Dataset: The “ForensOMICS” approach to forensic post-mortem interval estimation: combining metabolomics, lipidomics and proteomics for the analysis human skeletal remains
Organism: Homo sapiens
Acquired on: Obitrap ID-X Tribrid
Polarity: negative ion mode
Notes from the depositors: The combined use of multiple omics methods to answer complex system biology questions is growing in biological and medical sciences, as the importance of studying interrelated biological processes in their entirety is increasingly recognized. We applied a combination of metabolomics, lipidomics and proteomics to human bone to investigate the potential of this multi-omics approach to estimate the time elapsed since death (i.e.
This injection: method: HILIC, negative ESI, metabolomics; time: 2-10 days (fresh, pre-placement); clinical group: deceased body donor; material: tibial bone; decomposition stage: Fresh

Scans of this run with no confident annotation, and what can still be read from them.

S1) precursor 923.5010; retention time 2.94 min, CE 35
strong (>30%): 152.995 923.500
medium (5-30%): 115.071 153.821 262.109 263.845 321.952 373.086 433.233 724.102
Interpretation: [M-H]- of C45H82O15P2: DLCL 36:4, CCCCCC=CC=CCCCCCCCCC(=O)OCC(O)COP(=O)(O)OCC(O)COP(=O)(O)OCC(O)COC(=O)CCCCCCCCC=CC=CCCCCC, or an isomer much like it. Likely class: Glycerophospholipids. This scan alone may not settle the call. Estimated probability 0.92.
Ranked candidates for C45H82O15P2 [M-H]-: 0.38 DLCL 36:4, CCCCCC=CC=CCCCCCCCCC(=O)OCC(O)COP(=O)(O)OCC(O)COP(=O)(O)OCC(O)COC(=O)CCCCCCCCC=CC=CCCCCC; 0.62 something else
Peaks: 152.995: C3H6O5P-; 923.500: C45H81O15P2- precursor

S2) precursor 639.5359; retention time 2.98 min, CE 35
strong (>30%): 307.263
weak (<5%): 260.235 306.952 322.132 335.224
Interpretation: Ion formula probably C42H71O4-. Estimated probability 0.78.
Peaks: 307.263: C20H35O2-

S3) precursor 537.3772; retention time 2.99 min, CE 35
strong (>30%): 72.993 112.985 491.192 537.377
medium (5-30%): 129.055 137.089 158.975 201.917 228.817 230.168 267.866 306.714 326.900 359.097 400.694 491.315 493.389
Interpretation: Mass differences fit CO2 to 493.389.

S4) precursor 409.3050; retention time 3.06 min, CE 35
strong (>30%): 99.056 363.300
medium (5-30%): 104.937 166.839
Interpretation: Ion formula probably C23H41N2O4-. Estimated probability 0.64.
Peaks: 99.056: C4H7N2O-; 363.300: C22H39N2O2- (loss of CH2O2)

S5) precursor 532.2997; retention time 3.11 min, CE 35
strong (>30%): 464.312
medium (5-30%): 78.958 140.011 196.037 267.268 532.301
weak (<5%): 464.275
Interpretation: Tentatively the lipid LPE O-18:1 (C23H48NO6P, [M-H+HCOONa]-). This ion alone may not settle the call. Estimated probability 0.58.
Peaks: 78.958: O3P-; 267.268: C18H35O-; 532.301: C24H48NNaO8P- precursor

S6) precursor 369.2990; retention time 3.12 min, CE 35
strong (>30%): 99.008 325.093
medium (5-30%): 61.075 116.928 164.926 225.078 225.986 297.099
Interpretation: C22H41O4-; most likely C22H42O4 as [M-H]-. No structure assigned. Estimated probability 0.72. The spectrum may be mixed.
Ranked candidates for C22H42O4 [M-H]-: 0.42 4-octadecoxy-4-oxobutanoic acid, CCCCCCCCCCCCCCCCCCOC(=O)CCC(=O)O; 0.12 4-(16-methylheptadecoxy)-4-oxobutanoic acid, CC(C)CCCCCCCCCCCCCCCOC(=O)CCC(=O)O; 0.46 something else
Peaks: 99.008: C4H3O3-

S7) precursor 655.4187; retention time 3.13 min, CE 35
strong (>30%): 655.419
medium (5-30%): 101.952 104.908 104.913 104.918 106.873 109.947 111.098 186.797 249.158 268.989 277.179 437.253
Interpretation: [M-H]- of C39H60O8, probably CC(C)(C)c1cc(CCC(=O)OCC(CO)(CO)COC(=O)CCc2cc(C(C)(C)C)c(O)c(C(C)(C)C)c2)cc(C(C)(C)C)c1O.

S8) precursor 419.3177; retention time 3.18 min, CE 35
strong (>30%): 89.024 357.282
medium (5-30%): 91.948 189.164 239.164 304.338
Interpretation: Ranked ion formulas (unconfirmed): C26H43O4- (score 0.78, explains 75%). The first would be C26H44O4 as [M-H]-. Assuming C26H43O4-: fragments: 357.282 C24H37O2-, 239.164 C14H23O3-, 189.164 C14H21-, 89.024 C3H5O3-.

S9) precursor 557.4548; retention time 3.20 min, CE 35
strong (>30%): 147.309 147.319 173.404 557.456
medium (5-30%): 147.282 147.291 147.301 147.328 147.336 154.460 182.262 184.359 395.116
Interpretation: Ion formula probably C36H61O4-. This scan alone may not settle the call. Much of the strong signal is not assigned to this ion.

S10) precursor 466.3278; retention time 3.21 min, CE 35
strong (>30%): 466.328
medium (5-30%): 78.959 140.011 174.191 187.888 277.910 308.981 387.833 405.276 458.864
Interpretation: Ion formula probably C23H49NO6P-. Estimated probability 0.51.
Peaks: 78.959: O3P-; 140.011: C2H7NO4P-; 405.276: C21H42O5P- (loss of C2H7NO); 466.328: C23H49NO6P- precursor

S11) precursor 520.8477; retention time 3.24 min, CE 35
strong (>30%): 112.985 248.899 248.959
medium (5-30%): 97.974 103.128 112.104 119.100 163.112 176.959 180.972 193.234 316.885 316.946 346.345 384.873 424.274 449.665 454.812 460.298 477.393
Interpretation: Likely inorganic or metal-containing ion. Estimated probability 0.80. The spectrum may be mixed.

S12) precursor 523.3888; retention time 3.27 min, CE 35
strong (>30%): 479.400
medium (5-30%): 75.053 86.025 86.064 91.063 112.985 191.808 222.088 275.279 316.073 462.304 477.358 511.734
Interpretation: Mass differences fit CO2 to 479.400.

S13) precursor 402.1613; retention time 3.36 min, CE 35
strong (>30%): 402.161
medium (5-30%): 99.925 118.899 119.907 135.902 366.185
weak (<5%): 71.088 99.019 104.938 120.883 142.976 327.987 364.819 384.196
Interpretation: Mass differences fit HCl to 366.185.

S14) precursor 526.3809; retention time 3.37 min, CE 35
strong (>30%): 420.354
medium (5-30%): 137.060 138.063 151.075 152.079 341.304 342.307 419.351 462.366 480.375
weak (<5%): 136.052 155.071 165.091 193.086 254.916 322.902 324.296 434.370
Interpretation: The ion is C30H53O7-. The selected precursor is its M+1 isotope peak.

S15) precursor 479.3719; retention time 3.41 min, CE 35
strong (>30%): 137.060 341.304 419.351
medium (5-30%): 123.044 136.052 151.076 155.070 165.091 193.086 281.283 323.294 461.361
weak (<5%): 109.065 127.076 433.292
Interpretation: Ion formula probably C29H51O5-. Estimated probability 0.81.
Peaks: 123.044: C7H7O2-; 127.076: C7H11O2-; 137.060: C8H9O2-; 151.076: C9H11O2-; 155.070: C8H11O3-; 165.091: C10H13O2-; 193.086: C11H13O3-; 281.283: C19H37O-; 323.294: C21H39O2-; 341.304: C21H41O3-; 419.351: C27H47O3- (loss of C2H4O2); 461.361: C29H49O4- (loss of H2O)

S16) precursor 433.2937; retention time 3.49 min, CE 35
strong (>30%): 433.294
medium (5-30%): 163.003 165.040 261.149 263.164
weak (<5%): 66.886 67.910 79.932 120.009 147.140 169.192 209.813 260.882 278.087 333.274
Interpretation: The ion is C26H41O5-. This scan alone may not settle the call.

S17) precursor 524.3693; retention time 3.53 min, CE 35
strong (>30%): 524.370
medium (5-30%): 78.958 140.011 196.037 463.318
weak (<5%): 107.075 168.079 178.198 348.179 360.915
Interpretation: Ion formula probably C30H51O7-. The selected precursor is its M+1 isotope peak.

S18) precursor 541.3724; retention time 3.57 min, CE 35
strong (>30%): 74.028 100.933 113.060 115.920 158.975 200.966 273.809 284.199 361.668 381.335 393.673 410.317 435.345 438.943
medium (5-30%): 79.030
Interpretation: The ion is C30H53O8-. This scan alone may not settle the call. Much of the strong signal is not assigned to this ion.

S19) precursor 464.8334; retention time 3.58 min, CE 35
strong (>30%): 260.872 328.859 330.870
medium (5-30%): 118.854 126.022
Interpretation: Likely inorganic or metal-containing ion. Estimated probability 0.65.
